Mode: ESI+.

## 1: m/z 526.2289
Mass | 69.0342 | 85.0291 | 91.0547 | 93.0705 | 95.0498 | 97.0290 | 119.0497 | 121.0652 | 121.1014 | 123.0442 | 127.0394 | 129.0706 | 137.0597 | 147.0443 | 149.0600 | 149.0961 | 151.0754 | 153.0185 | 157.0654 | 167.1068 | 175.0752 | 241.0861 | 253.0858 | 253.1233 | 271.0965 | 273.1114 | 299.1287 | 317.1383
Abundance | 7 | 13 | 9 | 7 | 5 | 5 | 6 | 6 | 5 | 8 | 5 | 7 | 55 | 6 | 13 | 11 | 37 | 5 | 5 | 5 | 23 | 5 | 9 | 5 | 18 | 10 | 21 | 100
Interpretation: Tentatively 4,7'-Epoxy-3'-methoxy-4',5,9,9'-lignanetetrol 9'-glucoside, COc1cc(C2Oc3c(O)cc(CCCO)cc3C2COC2OC(CO)C(O)C(O)C2O)ccc1O or a related isomer (C25H32O11, [M+NH4]+). Confidence 0.52. Collision energy 27.5.
Assigned peaks: 317.1383 C18H21O5+; 299.1287 C18H19O4+; 271.0965 C16H15O4+; 253.1233 C17H17O2+; 253.0858 C16H13O3+; 241.0861 C15H13O3+; 175.0752 C11H11O2+; 167.1068 C10H15O2+; 157.0654 C11H9O+; 153.0185 C7H5O4+; 151.0754 C9H11O2+; 149.0961 C10H13O+; 149.0600 C9H9O2+; 147.0443 C9H7O2+; 137.0597 C8H9O2+; 129.0706 C10H9+; 127.0394 C6H7O3+; 123.0442 C7H7O2+; 121.1014 C9H13+; 121.0652 C8H9O+; 119.0497 C8H7O+; 97.0290 C5H5O2+; 95.0498 C6H7O+; 93.0705 C7H9+; 91.0547 C7H7+; 85.0291 C4H5O2+; 69.0342 C4H5O+

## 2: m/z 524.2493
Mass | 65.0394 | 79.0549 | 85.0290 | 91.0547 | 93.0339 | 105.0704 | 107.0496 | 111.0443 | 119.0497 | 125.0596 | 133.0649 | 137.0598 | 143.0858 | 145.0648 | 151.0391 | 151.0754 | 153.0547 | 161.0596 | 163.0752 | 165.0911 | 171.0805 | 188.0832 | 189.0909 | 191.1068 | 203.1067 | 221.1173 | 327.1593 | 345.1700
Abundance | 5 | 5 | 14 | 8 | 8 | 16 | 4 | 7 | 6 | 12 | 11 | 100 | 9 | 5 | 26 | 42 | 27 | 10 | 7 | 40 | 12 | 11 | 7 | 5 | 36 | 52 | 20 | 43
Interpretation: Tentatively COc1cc(C2OC(c3ccc(OC4OC(CO)C(O)C(O)C4O)c(OC)c3)C(C)C2C)ccc1O or a related isomer (C26H34O10, [M+NH4]+). Confidence 0.51. Collision energy 27.5.
Candidates for C26H34O10 [M+NH4]+, with the chance of each: COc1cc(C2OC(c3ccc(OC4OC(CO)C(O)C(O)C4O)c(OC)c3)C(C)C2C)ccc1O (27%); not listed (73%)
Assigned peaks: 345.1700 C20H25O5+; 327.1593 C20H23O4+; 221.1173 C13H17O3+; 203.1067 C13H15O2+; 191.1068 C12H15O2+; 189.0909 C12H13O2+; 188.0832 C12H12O2+•; 171.0805 C12H11O+; 165.0911 C10H13O2+; 163.0752 C10H11O2+; 161.0596 C10H9O2+; 153.0547 C8H9O3+; 151.0754 C9H11O2+; 151.0391 C8H7O3+; 145.0648 C10H9O+; 143.0858 C11H11+; 137.0598 C8H9O2+; 133.0649 C9H9O+; 125.0596 C7H9O2+; 119.0497 C8H7O+; 111.0443 C6H7O2+; 107.0496 C7H7O+; 105.0704 C8H9+; 93.0339 C6H5O+; 91.0547 C7H7+; 85.0290 C4H5O2+; 79.0549 C6H7+; 65.0394 C5H5+

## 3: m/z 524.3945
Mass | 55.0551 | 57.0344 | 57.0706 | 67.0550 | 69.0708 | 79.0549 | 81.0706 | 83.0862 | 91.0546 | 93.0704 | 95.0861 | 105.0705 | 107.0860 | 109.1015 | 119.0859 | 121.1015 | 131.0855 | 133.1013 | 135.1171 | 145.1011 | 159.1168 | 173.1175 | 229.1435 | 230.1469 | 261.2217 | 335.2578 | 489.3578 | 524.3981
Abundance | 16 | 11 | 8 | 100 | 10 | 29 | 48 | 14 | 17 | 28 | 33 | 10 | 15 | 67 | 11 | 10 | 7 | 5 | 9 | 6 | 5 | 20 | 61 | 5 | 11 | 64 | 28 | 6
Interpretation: Tentative composition C30H54NO6+. Collision energy 27.5.
Assigned peaks: 524.3981 precursor; 489.3578 C30H49O5+; 335.2578 C21H35O3+; 261.2217 C18H29O+; 229.1435 C12H21O4+; 173.1175 C9H17O3+; 159.1168 C12H15+; 145.1011 C11H13+; 135.1171 C10H15+; 133.1013 C10H13+; 131.0855 C10H11+; 121.1015 C9H13+; 119.0859 C9H11+; 109.1015 C8H13+; 107.0860 C8H11+; 105.0705 C8H9+; 95.0861 C7H11+; 93.0704 C7H9+; 91.0546 C7H7+; 83.0862 C6H11+; 81.0706 C6H9+; 79.0549 C6H7+; 69.0708 C5H9+; 67.0550 C5H7+; 57.0706 C4H9+; 57.0344 C3H5O+; 55.0551 C4H7+

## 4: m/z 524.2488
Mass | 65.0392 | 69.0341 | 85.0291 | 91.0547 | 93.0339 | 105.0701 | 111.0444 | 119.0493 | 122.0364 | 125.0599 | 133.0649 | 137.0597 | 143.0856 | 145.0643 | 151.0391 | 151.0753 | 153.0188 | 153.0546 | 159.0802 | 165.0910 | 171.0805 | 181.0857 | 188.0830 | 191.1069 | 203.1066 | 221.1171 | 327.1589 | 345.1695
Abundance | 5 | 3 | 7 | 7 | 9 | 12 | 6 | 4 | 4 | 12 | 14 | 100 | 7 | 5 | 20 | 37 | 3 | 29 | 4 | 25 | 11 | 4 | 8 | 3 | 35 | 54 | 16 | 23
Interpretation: Tentatively COc1cc(C2OC(c3ccc(OC4OC(CO)C(O)C(O)C4O)c(OC)c3)C(C)C2C)ccc1O or a related isomer (C26H34O10, [M+NH4]+). Class: Lignan glycosides. Confidence 0.51. Collision energy 27.5.
Candidates for C26H34O10 [M+NH4]+, with the chance of each: COc1cc(C2OC(c3ccc(OC4OC(CO)C(O)C(O)C4O)c(OC)c3)C(C)C2C)ccc1O (34%); not listed (66%)
Assigned peaks: 345.1695 C20H25O5+; 327.1589 C20H23O4+; 221.1171 C13H17O3+; 203.1066 C13H15O2+; 171.0805 C12H11O+; 165.0910 C10H13O2+; 153.0546 C8H9O3+; 151.0753 C9H11O2+; 151.0391 C8H7O3+; 145.0643 C10H9O+; 143.0856 C11H11+; 137.0597 C8H9O2+; 133.0649 C9H9O+; 125.0599 C7H9O2+; 119.0493 C8H7O+; 111.0444 C6H7O2+; 105.0701 C8H9+; 93.0339 C6H5O+; 91.0547 C7H7+; 85.0291 C4H5O2+; 65.0392 C5H5+

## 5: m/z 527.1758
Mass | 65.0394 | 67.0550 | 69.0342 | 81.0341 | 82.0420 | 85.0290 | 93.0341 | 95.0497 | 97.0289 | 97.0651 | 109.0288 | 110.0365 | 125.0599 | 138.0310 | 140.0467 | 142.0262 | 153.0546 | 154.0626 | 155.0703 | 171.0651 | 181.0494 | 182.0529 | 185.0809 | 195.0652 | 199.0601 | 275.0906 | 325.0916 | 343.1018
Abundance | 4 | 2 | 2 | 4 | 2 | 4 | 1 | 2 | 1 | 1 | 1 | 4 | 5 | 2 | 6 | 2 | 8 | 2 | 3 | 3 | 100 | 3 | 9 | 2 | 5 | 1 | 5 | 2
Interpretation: Tentatively COc1cc(C(=O)OCC2OC(Oc3cc(OC)c(OC)c(OC)c3)C(O)C(O)C2O)cc(OC)c1O or a related isomer (C24H30O13, [M+H]+). Class: Tannins. Confidence 0.53. Collision energy 27.5.
Candidates for C24H30O13 [M+H]+, with the chance of each: COc1cc(C(=O)OCC2OC(Oc3cc(OC)c(OC)c(OC)c3)C(O)C(O)C2O)cc(OC)c1O (12%); COc1cc(OC)c(OC2OC(COC(=O)c3cc(OC)c(O)c(OC)c3)C(O)C(O)C2O)c(OC)c1 (in silico) (4%); not listed (84%)
Assigned peaks: 325.0916 C15H17O8+; 199.0601 C9H11O5+; 185.0809 C9H13O4+; 181.0494 C9H9O4+; 153.0546 C8H9O3+; 125.0599 C7H9O2+; 85.0290 C4H5O2+; 81.0341 C5H5O+; 65.0394 C5H5+

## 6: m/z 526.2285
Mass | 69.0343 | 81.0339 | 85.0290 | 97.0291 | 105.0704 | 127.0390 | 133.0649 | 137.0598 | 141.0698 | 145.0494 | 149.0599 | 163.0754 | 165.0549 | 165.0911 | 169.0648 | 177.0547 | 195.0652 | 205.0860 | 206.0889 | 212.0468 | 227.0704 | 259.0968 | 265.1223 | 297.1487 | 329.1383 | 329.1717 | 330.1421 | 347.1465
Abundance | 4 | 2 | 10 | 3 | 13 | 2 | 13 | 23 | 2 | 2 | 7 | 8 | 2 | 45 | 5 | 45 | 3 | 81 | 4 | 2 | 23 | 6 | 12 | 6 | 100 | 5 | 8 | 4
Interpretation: Ion C25H36NO11+, likely [M+NH4]+ of C25H32O11; structure open. Confidence 0.84. Collision energy 27.5.
Assigned peaks: 329.1383 C19H21O5+; 297.1487 C19H21O3+; 265.1223 C18H17O2+; 259.0968 C15H15O4+; 227.0704 C14H11O3+; 205.0860 C12H13O3+; 177.0547 C10H9O3+; 169.0648 C12H9O+; 165.0911 C10H13O2+; 163.0754 C10H11O2+; 149.0599 C9H9O2+; 137.0598 C8H9O2+; 133.0649 C9H9O+; 105.0704 C8H9+; 85.0290 C4H5O2+; 69.0343 C4H5O+

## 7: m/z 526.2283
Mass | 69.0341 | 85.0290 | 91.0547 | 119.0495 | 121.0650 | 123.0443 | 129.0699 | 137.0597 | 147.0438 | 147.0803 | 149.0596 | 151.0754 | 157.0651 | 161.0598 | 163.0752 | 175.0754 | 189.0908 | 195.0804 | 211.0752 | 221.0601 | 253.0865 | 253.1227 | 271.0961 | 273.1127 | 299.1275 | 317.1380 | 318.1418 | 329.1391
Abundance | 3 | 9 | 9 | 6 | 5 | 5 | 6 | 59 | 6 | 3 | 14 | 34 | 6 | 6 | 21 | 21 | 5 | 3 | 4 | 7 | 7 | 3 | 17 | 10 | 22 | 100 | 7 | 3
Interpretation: Tentatively 4,7'-Epoxy-3'-methoxy-4',5,9,9'-lignanetetrol 9'-glucoside, COc1cc(C2Oc3c(O)cc(CCCO)cc3C2COC2OC(CO)C(O)C(O)C2O)ccc1O or a related isomer (C25H32O11, [M+NH4]+). Class: 2-arylbenzofuran flavonoids. Confidence 0.52. Collision energy 27.5.
Assigned peaks: 317.1380 C18H21O5+; 299.1275 C18H19O4+; 273.1127 C16H17O4+; 271.0961 C16H15O4+; 253.0865 C16H13O3+; 221.0601 C15H9O2+; 189.0908 C12H13O2+; 175.0754 C11H11O2+; 163.0752 C10H11O2+; 161.0598 C10H9O2+; 157.0651 C11H9O+; 151.0754 C9H11O2+; 149.0596 C9H9O2+; 147.0438 C9H7O2+; 137.0597 C8H9O2+; 129.0699 C10H9+; 123.0443 C7H7O2+; 121.0650 C8H9O+; 119.0495 C8H7O+; 91.0547 C7H7+; 85.0290 C4H5O2+

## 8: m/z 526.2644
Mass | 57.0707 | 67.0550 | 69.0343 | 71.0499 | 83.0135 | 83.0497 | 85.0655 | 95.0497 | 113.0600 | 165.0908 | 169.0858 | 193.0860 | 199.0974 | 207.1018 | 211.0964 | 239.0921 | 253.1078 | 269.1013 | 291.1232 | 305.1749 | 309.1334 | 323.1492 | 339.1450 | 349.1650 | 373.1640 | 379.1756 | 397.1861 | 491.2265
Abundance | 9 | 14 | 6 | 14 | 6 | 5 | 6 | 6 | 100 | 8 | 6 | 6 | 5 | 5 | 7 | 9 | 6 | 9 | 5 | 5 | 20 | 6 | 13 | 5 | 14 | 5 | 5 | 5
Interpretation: Formula candidates: C26H40NO10+ (score 0.59, explains 67%). If right, neutral C26H36O10, [M+NH4]+. If C26H40NO10+: fragment formulas: 491.2265 C26H35O9+, 397.1861 C20H29O8+, 379.1756 C20H27O7+, 349.1650 C19H25O6+, 339.1450 C17H23O7+, 323.1492 C17H23O6+, 309.1334 C16H21O6+, 305.1749 C18H25O4+, 291.1232 C16H19O5+, 269.1013 C13H17O6+, 253.1078 C13H17O5+, 239.0921 C12H15O5+, 211.0964 C11H15O4+, 207.1018 C12H15O3+, 199.0974 C10H15O4+, 193.0860 C11H13O3+, 169.0858 C9H13O3+, 165.0908 C10H13O2+, 113.0600 C6H9O2+, 95.0497 C6H7O+, 85.0655 C5H9O+, 83.0497 C5H7O+, 83.0135 C4H3O2+, 71.0499 C4H7O+, 69.0343 C4H5O+, 67.0550 C5H7+, 57.0707 C4H9+. Collision energy 27.5.

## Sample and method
Species named by the depositors: Callistemon rigidus
MS platform: Q Exactive
Title: Reference metabolome of Callistemon rigidus, several tissues, redundant spectra removed
